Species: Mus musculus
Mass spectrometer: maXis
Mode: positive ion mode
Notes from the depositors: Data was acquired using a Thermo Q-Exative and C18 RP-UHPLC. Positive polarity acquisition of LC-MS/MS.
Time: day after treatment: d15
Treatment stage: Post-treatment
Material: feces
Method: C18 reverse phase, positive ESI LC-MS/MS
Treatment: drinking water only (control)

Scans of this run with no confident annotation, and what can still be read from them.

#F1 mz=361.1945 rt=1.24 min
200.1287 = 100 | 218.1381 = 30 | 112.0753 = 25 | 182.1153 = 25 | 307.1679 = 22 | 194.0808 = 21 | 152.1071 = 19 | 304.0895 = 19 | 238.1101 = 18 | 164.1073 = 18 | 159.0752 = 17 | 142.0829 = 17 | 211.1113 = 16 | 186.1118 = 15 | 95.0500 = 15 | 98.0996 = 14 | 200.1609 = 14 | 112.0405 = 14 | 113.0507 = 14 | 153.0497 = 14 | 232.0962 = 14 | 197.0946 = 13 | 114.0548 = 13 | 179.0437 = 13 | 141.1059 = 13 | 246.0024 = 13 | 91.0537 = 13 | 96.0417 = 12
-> Tentative composition C16H29N2O7+. This scan alone may not settle the call.

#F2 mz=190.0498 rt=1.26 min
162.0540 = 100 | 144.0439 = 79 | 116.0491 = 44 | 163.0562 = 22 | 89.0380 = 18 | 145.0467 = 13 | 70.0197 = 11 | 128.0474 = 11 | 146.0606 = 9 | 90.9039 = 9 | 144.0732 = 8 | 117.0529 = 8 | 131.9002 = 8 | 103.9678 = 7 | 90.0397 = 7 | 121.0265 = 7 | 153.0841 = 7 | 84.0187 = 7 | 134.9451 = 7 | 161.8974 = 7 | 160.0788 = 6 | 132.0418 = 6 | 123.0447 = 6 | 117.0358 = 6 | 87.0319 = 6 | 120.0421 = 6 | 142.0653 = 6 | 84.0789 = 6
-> Ion C10H8NO3+, likely [M+H]+ of C10H7NO3; structure open.
Assigned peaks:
- 162.0540: C9H8NO2+ (CO lost)
- 146.0606: C9H8NO+ (CO2 lost)
- 144.0439: C9H6NO+ (CH2O2 lost)
- 123.0447: C7H7O2+ (C3HNO lost)
- 116.0491: C8H6N+ (C2H2O3 lost)
- 89.0380: C7H5+

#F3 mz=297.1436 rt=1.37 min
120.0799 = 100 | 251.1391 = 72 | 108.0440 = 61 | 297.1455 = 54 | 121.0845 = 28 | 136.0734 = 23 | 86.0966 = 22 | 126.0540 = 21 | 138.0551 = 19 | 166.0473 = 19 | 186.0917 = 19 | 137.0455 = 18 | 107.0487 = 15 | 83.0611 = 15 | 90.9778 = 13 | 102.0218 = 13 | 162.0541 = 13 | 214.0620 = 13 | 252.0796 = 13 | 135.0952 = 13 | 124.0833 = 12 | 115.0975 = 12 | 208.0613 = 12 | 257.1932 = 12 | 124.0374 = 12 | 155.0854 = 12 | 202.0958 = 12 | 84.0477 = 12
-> Tentative composition C14H21N2O5+.
Assigned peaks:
- 297.1455: C14H21N2O5+ precursor
- 251.1391: C13H19N2O3+ (CH2O2 lost)
- 214.0620: C13H10O3+•
- 208.0613: C10H10NO4+ (C4H11NO lost)
- 186.0917: C12H12NO+
- 162.0541: C9H8NO2+
- 155.0854: C12H11+
- 138.0551: C7H8NO2+
- 137.0455: C4H9O5+
- 126.0540: C6H8NO2+
- 120.0799: C8H10N+
- 108.0440: C6H6NO+
- 107.0487: C7H7O+
- 86.0966: C5H12N+
- 83.0611: C4H7N2+

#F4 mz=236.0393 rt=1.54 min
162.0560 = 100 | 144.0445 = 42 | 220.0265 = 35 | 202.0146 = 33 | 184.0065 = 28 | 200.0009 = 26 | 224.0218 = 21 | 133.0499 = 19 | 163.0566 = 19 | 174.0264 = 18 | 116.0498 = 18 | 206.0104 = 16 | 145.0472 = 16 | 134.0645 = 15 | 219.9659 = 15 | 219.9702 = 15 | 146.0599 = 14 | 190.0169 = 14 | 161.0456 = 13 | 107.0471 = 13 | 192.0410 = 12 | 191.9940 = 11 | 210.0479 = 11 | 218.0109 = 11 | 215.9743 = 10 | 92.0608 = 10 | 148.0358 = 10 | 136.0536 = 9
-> Small ions: 116.0498 C8H6N+.

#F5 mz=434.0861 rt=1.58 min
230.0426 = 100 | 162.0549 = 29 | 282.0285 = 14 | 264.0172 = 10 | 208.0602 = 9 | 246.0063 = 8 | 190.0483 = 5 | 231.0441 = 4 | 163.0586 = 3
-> Tentative formulas, best first: C15H20N3O10S+, score 0.40.

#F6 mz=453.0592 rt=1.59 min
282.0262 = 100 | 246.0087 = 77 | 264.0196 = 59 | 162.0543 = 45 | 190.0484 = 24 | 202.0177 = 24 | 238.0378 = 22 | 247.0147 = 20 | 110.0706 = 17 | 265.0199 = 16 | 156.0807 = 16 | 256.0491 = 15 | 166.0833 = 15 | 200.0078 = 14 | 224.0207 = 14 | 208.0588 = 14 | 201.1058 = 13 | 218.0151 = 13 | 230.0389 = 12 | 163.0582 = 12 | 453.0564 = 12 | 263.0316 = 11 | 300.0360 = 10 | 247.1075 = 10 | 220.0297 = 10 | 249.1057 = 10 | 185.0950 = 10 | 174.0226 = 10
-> Small ions: 156.0807 C11H10N+, 110.0706 C5H8N3+. Possible markers: 110.0706 (histidine immonium).

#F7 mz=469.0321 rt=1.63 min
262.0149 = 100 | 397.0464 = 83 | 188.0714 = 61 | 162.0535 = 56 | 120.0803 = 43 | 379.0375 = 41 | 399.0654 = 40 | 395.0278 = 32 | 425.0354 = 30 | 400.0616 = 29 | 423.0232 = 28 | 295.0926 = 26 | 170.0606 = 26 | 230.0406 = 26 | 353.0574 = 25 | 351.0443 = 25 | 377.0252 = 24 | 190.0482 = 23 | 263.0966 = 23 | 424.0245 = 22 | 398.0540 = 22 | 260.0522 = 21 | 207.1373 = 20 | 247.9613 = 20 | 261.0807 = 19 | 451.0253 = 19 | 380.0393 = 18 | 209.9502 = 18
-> Small ions: 120.0803 C8H10N+. Possible markers: 120.0803 (phenylalanine immonium).

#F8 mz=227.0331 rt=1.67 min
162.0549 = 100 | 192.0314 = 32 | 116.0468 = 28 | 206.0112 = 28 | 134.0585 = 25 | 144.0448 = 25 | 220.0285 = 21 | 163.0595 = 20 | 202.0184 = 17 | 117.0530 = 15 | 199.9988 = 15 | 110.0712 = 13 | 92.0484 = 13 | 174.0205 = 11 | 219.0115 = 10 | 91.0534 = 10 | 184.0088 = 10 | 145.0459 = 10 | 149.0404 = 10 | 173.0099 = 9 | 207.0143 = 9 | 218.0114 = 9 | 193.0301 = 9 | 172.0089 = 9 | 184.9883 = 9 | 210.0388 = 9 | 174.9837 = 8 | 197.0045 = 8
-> Not annotated.

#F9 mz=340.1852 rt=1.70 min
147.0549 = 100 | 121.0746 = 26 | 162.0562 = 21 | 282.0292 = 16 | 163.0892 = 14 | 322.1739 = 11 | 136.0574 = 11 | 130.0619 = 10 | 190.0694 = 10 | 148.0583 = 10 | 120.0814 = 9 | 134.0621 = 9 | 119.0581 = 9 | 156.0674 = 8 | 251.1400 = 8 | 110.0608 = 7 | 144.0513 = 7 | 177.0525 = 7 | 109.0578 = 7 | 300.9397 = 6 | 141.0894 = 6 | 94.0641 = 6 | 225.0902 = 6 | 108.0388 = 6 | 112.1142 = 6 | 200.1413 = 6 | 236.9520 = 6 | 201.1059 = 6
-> Precursor loses H2O to 322.1739. Small ions: 120.0814 C8H10N+, 110.0608 C6H8NO+.

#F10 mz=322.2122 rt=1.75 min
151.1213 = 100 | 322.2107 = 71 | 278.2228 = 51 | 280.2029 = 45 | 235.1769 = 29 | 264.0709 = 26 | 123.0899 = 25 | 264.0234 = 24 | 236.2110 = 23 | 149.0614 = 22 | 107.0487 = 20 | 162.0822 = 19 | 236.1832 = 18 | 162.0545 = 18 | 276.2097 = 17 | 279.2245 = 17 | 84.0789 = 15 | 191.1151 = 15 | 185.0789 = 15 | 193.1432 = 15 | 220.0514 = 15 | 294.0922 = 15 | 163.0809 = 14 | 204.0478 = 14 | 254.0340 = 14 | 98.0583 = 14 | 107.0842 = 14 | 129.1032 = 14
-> Tentative composition C17H28N3O3+. This scan alone may not settle the call. Some main peaks are unassigned, so the spectrum may be mixed.

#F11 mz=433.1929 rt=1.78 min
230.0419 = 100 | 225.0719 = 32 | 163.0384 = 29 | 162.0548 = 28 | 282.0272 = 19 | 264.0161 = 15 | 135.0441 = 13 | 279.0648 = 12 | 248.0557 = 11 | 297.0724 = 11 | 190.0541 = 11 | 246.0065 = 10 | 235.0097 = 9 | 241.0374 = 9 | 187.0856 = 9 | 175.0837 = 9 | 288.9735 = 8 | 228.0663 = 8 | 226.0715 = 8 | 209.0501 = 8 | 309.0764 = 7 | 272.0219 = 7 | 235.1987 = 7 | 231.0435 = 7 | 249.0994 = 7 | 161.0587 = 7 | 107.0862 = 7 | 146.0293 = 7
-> Tentative composition C22H29N2O7+. This scan alone may not settle the call.
Assigned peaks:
- 297.0724: C12H13N2O7+
- 248.0557: C12H10NO5+
- 230.0419: C9H10O7+•
- 228.0663: C13H10NO3+
- 226.0715: C10H12NO5+
- 225.0719: C6H13N2O7+
- 187.0856: C11H11N2O+
- 163.0384: C9H7O3+
- 162.0548: C9H8NO2+
- 161.0587: C10H9O2+
- 135.0441: C8H7O2+
- 107.0862: C8H11+

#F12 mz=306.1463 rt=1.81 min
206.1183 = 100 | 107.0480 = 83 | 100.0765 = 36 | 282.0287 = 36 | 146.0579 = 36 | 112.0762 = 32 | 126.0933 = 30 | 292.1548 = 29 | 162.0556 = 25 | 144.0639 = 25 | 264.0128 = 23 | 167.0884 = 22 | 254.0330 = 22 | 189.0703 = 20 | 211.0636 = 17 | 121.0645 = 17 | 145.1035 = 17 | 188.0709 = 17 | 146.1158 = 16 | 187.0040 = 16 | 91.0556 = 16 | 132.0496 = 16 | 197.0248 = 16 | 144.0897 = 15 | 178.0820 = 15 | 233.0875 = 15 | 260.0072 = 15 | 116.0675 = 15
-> Small ions: 112.0762 C6H10NO+, 100.0765 C5H10NO+. Tentative formulas, best first: C13H25NO5P+, score 0.24; C20H20NO2+, score 0.11.

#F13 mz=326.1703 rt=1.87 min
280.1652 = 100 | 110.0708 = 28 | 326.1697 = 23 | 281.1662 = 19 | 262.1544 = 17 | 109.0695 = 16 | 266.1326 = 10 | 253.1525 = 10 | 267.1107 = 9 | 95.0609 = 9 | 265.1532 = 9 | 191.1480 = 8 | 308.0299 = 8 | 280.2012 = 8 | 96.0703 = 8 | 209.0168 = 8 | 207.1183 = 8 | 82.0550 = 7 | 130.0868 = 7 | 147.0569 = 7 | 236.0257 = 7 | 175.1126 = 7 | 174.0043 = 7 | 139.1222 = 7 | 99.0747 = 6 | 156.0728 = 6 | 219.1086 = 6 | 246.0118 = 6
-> Tentative composition C15H24N3O5+.
Assigned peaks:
- 326.1697: C15H24N3O5+ precursor
- 280.1652: C14H22N3O3+ (CH2O2 lost)
- 265.1532: C14H21N2O3+ (CH3NO2 lost)
- 262.1544: C14H20N3O2+ (CH2O2 + H2O lost)
- 175.1126: C12H15O+
- 139.1222: C8H15N2+
- 130.0868: C6H12NO2+
- 110.0708: C5H8N3+
- 95.0609: C5H7N2+

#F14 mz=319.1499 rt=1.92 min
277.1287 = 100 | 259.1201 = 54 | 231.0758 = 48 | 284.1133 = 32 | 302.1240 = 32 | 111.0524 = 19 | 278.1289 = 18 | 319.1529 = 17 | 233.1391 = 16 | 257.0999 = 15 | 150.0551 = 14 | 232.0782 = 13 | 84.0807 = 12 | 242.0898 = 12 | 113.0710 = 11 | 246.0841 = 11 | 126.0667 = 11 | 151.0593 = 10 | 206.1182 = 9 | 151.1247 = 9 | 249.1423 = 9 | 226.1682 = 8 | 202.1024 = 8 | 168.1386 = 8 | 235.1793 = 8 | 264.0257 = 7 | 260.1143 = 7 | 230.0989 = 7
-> Tentative composition C14H19N6O3+. This scan alone may not settle the call.
Assigned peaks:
- 319.1529: C14H19N6O3+ precursor
- 302.1240: C14H16N5O3+ (NH3 lost)
- 284.1133: C14H14N5O2+ (H2O + NH3 lost)
- 277.1287: C13H17N4O3+ (CH2N2 lost)
- 260.1143: C12H14N5O2+ (C2H5NO lost)
- 259.1201: C13H15N4O2+ (CH4N2O lost)
- 242.0898: C11H10N6O+•
- 233.1391: C12H17N4O+ (C2H2N2O2 lost)
- 231.0758: C12H11N2O3+ (C2H8N4 lost)
- 150.0551: C8H8NO2+
- 126.0667: C5H8N3O+
- 113.0710: C5H9N2O+
- 84.0807: C5H10N+

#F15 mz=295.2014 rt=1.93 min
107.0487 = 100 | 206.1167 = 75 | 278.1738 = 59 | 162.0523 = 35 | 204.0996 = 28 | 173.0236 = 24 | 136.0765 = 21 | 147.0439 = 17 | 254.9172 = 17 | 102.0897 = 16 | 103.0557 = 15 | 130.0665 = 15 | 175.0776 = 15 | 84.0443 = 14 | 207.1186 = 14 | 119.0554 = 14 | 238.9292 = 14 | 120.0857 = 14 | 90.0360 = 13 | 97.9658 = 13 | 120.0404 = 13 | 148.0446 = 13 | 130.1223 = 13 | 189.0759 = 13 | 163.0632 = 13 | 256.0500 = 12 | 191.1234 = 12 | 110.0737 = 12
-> Ion C16H27N2O3+, likely [M+H]+ of C16H26N2O3; structure open. Some main peaks are unassigned, so the spectrum may be mixed.
